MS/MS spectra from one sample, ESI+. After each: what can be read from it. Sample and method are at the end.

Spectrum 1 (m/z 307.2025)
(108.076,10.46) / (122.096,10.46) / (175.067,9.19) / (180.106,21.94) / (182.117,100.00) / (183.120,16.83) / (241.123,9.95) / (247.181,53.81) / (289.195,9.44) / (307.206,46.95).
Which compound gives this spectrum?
Best ion formula, uncertain: C17H27N2O3+. Observed at 3.0 min.
Possible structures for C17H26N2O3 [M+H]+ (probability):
- 1,3-dicyclohexyl-5-methyl-1,3-diazinane-2,4,6-trione, CC1C(=O)N(C2CCCCC2)C(=O)N(C2CCCCC2)C1=O, p=15%
- not listed, p=85%
Assigned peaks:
- m/z 122.096 C8H12N+
- m/z 182.117 C10H16NO2+
- m/z 247.181 C15H23N2O+

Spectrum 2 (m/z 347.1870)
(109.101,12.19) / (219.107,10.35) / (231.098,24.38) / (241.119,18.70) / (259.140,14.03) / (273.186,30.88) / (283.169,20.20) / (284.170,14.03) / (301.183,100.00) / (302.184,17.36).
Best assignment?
Best ion formula, uncertain: C20H27O5+. Observed at 3.4 min.

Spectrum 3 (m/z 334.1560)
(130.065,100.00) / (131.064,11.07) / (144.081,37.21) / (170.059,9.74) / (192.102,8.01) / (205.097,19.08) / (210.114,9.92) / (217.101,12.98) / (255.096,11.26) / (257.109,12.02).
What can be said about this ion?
[M+H]+ of C20H19N3O2; a weak lead is O=C(O)C(Cc1c[nH]c2ccccc12)NCc1c[nH]c2ccccc12 or something close to it. Observed at 2.7 min.
Possible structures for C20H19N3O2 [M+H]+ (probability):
- O=C(O)C(Cc1c[nH]c2ccccc12)NCc1c[nH]c2ccccc12, p=6%
- O=C(O)C(Cc1cc2ccccc2[nH]1)NCc1c[nH]c2ccccc12, p=5%
- NC(Cc1c(Cc2c[nH]c3ccccc23)[nH]c2ccccc12)C(=O)O, p=3%
- not listed, p=86%
Assigned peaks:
- m/z 130.065 C9H8N+
- m/z 144.081 C10H10N+
- m/z 170.059 C11H8NO+
- m/z 192.102 C11H14NO2+
- m/z 205.097 C11H13N2O2+
- m/z 217.101 C17H13+
- m/z 257.109 C18H13N2+
